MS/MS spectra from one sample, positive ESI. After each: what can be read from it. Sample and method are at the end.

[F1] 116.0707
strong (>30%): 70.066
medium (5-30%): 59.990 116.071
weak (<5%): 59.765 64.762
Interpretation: Best structure, with high confidence: Proline, O=C(O)C1CCCN1 (C5H9NO2, [M+H]+). Likely class: Carboxylic acids and derivatives. It comes off at 358 s. Energy setting: 35.
Chance of each structure for C5H9NO2 [M+H]+: 0.94 Proline, O=C(O)C1CCCN1; 0.06 something else
Peak assignments: 116.071 = C5H10NO2+ precursor; 70.066 = C4H8N+ pyrrolinium (proline/pyrrolidine immonium)

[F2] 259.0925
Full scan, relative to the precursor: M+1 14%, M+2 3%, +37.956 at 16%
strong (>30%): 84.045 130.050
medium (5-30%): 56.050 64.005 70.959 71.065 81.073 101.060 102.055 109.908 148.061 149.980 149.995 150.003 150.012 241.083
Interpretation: Tentatively Glu-glu, NC(CCC(=O)O)C(=O)NC(CCC(=O)O)C(=O)O or a related isomer (C10H16N2O7, [M+H-H2O]+). Likely class: Carboxylic acids and derivatives. It comes off at 358 s. Energy setting: 35.
Chance of each structure: 0.51 Glu-glu, NC(CCC(=O)O)C(=O)NC(CCC(=O)O)C(=O)O as [M+H-H2O]+; 0.17 PyroGlu-Glu, O=C(O)CCC(NC(=O)C1CCC(=O)N1)C(=O)O as [M+H]+; 0.08 .gamma.-Glutamyl-L-glutamic Acid, NC(CCC(=O)NC(CCC(=O)O)C(=O)O)C(=O)O as [M+H-H2O]+; 0.24 something else
Peak assignments: 241.083 = C10H13N2O5+; 150.003 = C3H4NO6+; 148.061 = C5H10NO4+; 130.050 = C5H8NO3+; 102.055 = C4H8NO2+; 101.060 = C5H9O2+; 84.045 = C4H6NO+; 56.050 = C3H6N+

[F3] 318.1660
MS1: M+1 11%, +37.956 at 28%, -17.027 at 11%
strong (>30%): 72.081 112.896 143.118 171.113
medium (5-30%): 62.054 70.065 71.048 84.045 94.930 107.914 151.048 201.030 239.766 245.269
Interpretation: Ion formula probably C13H24N3O6+. It comes off at 362 s. Energy setting: 35.
Chance of each structure for C13H23N3O6 [M+H]+: 0.12 Ala-Val-Glu, CC(N)C(=O)NC(C(=O)NC(CCC(=O)O)C(=O)O)C(C)C; 0.08 Val-Ala-Glu, CC(NC(=O)C(N)C(C)C)C(=O)NC(CCC(=O)O)C(=O)O; 0.04 CNCC(=O)NC(C(=O)NC(CCC(=O)O)C(=O)O)C(C)C (in silico); 0.76 something else
Peak assignments: 171.113 = C8H15N2O2+; 143.118 = C7H15N2O+; 84.045 = C4H6NO+; 72.081 = C4H10N+; 70.065 = C4H8N+

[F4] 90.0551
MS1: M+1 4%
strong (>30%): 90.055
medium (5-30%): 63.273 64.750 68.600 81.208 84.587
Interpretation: Ion formula C3H8NO2+; adduct and structure open. A better scan would help confirm this. It comes off at 362 s. Energy setting: 35.

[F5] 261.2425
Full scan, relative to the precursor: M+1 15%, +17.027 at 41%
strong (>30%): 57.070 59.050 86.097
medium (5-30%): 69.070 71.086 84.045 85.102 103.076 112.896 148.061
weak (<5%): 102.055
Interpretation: No confident match or formula. It comes off at 355 s. Energy setting: 35.

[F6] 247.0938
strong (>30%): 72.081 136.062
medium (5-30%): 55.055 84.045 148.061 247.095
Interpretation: Ion formula C10H11N6O2+; adduct and structure open. A better scan would help confirm this. The spectrum may be mixed. It comes off at 364 s. Energy setting: 35.
Chance of each structure for C10H10N6O2 [M+H]+: 0.08 Nc1ncnc2c1ncn2C1CCC(=O)NC1=O (in silico); 0.04 O=C1CCC(C(=O)Nc2ncnc3nc[nH]c23)N1 (in silico); 0.88 something else
Peak assignments: 247.095 = C10H11N6O2+ precursor; 136.062 = C5H6N5+; 84.045 = C4H6NO+; 55.055 = C4H7+

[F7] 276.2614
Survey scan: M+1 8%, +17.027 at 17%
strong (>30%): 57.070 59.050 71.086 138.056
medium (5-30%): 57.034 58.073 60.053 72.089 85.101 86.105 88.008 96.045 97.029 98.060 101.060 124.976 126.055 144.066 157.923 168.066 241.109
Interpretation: Ion formula C16H35O3+; adduct and structure open. The selected precursor is its M+1 isotope peak. It comes off at 361 s. Energy setting: 35.

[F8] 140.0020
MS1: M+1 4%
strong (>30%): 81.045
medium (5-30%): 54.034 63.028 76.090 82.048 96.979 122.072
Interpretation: Unassigned. It comes off at 356 s. Energy setting: 35.

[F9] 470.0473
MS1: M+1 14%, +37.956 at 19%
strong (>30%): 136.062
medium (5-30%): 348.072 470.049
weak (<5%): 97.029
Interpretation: Tentatively CC(=O)OP(=O)(O)OP(=O)(O)OCC1OC(n2cnc3c(N)ncnc32)C(O)C1O or a related isomer (C12H17N5O11P2, [M+H]+). Likely class: Purine nucleotides. It comes off at 362 s. Energy setting: 35.
Chance of each structure for C12H17N5O11P2 [M+H]+: 0.13 CC(=O)OP(=O)(O)OP(=O)(O)OCC1OC(n2cnc3c(N)ncnc32)C(O)C1O; 0.08 Nc1ncnc2c1ncn2C1OC(COP(=O)(O)OP(=O)(O)CC(=O)O)C(O)C1O; 0.79 something else
Peak assignments: 470.049 = C12H18N5O11P2+ precursor; 348.072 = C10H15N5O7P+; 136.062 = C5H6N5+; 97.029 = C5H5O2+

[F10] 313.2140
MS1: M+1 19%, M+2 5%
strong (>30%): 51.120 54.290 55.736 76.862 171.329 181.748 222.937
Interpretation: Ion formula C16H34KO3+; adduct and structure open. This ion alone may not settle the call. Some main peaks are unassigned, so the spectrum may be mixed. It comes off at 360 s. Energy setting: 35.

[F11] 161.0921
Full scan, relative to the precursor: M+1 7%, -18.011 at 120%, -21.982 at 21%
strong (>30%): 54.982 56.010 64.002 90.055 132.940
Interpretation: Likely formula C6H12N2O3 ([M+H]+, ion C6H13N2O3+). Some main peaks are unassigned, so the spectrum may be mixed. It comes off at 358 s. Energy setting: 35.

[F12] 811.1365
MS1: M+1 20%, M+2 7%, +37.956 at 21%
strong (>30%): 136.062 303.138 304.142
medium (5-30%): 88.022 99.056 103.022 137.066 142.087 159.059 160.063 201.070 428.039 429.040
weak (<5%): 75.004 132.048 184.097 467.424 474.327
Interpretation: Likely Acetyl-CoA, CC(=O)SCCNC(=O)CCNC(=O)C(O)C(C)(C)COP(=O)(O)OP(=O)(O)OCC1OC(n2cnc3c(N)ncnc32)C(O)C1OP(=O)(O)O (C23H38N7O17P3S, [M+H]+). Likely class: Fatty Acyls. The selected precursor is its M+1 isotope peak. It comes off at 358 s. Energy setting: 35.

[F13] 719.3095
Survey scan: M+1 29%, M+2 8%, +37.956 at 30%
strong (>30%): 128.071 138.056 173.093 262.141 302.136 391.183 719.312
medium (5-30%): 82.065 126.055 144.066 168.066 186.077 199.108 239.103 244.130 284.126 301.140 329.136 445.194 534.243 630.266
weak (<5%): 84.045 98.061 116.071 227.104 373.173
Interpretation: Likely formula C29H46N6O15 ([M+H]+, ion C29H47N6O15+). Likely class: Carboxylic acids and derivatives. It comes off at 363 s. Energy setting: 35.
Chance of each structure: 0.06 CC(=O)NC1C(O)OC(CO)C(O)C1OC(C)C(=O)NC(C)C(=O)NC(CCC(=O)NC(CCCC(N)C(=O)O)C(=O)NC(C)C(=O)O)C(=O)O as [M+H-H2O]+; 0.06 CC(=O)NC1C2OCC(O2)C(O)C1OC(C)C(=O)NC(C)C(=O)NC(CCC(=O)NC(CCCC(N)C(=O)O)C(=O)NC(C)C(=O)O)C(=O)O as [M+H]+ (in silico); 0.03 CC(=O)NC1C2OCC(O2)C(O)C1OC(C)C(=O)NC(C)C(=O)NC(CCC(=O)O)C(=O)NC(CCCC(N)C(=O)O)C(=O)NC(C)C(=O)O as [M+H]+; 0.85 something else
Peak assignments: 719.312 = C29H47N6O15+ precursor; 329.136 = C14H21N2O7+; 302.136 = C12H20N3O6+; 301.140 = C13H21N2O6+; 284.126 = C12H18N3O5+; 262.141 = C10H20N3O5+; 244.130 = C10H18N3O4+; 239.103 = C11H15N2O4+; 227.104 = C10H15N2O4+; 199.108 = C9H15N2O3+; 186.077 = C8H12NO4+; 173.093 = C7H13N2O3+; 168.066 = C8H10NO3+; 144.066 = C6H10NO3+; 138.056 = C7H8NO2+; 128.071 = C6H10NO2+; 126.055 = C6H8NO2+; 116.071 = C5H10NO2+; 98.061 = C5H8NO+; 84.045 = C4H6NO+; 82.065 = C5H8N+

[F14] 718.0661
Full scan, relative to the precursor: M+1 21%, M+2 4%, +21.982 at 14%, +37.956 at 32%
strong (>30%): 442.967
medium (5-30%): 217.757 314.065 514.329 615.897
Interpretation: Ion formula probably C20H31KN3O19P2+. Likely class: Pyrimidine nucleotides. A better scan would help confirm this. It comes off at 364 s. Energy setting: 35.
Chance of each structure for C20H31N3O19P2 [M+K]+: 0.14 UDP-N-acetylmuramic acid, CC(=O)NC1C(OP(=O)(O)OP(=O)(O)OCC2OC(n3ccc(=O)[nH]c3=O)C(O)C2O)OC(CO)C(O)C1OC(C)C(=O)O; 0.86 something else

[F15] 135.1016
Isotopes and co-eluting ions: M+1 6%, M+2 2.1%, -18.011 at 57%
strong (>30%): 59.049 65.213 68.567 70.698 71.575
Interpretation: Ion formula C6H15O3+; adduct and structure open. A better scan would help confirm this. Some main peaks are unassigned, so the spectrum may be mixed. It comes off at 359 s. Energy setting: 35.

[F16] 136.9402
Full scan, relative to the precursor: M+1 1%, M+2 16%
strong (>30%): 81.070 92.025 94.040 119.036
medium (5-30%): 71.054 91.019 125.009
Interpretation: No annotation. It comes off at 361 s. Energy setting: 35.

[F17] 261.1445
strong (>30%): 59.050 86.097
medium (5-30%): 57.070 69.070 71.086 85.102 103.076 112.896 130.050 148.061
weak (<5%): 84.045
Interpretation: Likely formula C11H20N2O5 ([M+H]+, ion C11H21N2O5+). Likely class: Carboxylic acids and derivatives. The spectrum may be mixed. It comes off at 358 s. Energy setting: 35.
Chance of each structure for C11H20N2O5 [M+H]+: 0.15 Isoleucylglutamate, CCC(C)C(N)C(=O)NC(CCC(=O)O)C(=O)O; 0.14 Leu-Glu, CC(C)CC(N)C(=O)NC(CCC(=O)O)C(=O)O; 0.71 something else
Peak assignments: 148.061 = C5H10NO4+; 130.050 = C5H8NO3+; 103.076 = C5H11O2+; 86.097 = C5H12N+; 85.102 = C6H13+; 84.045 = C4H6NO+; 71.086 = C5H11+; 69.070 = C5H9+; 59.050 = C3H7O+; 57.070 = C4H9+

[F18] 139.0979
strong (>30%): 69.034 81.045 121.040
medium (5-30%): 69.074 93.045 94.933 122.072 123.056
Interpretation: Ion formula C6H11N4+; adduct and structure open. A better scan would help confirm this. The spectrum may be mixed. It comes off at 360 s. Energy setting: 35.
Peak assignments: 122.072 = C6H8N3+; 93.045 = C5H5N2+; 81.045 = C4H5N2+

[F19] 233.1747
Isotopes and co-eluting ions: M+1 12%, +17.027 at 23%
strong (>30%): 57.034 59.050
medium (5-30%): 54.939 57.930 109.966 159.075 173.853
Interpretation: Ion formula probably C12H25O4+. It comes off at 361 s. Energy setting: 35.
Chance of each structure: 0.04 Tetrapropylene glycol, CC(O)COC(C)COC(C)COC(C)CO as [M+H-H2O]+; 0.03 3-[3-(3-prop-2-enoxypropoxy)propoxy]propan-1-ol, C=CCOCCCOCCCOCCCO as [M+H]+; 0.03 CC=COC(C)COCC(C)OCC(C)O as [M+H]+ (in silico); 0.90 something else
Peak assignments: 59.050 = C3H7O+; 57.034 = C3H5O+

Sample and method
Organism: Vibrio cholerae
Acquired on: Thermo Fusion Orbitrap
Method: hilic pos
Strain: N16961 background
Material: bacterial cells
This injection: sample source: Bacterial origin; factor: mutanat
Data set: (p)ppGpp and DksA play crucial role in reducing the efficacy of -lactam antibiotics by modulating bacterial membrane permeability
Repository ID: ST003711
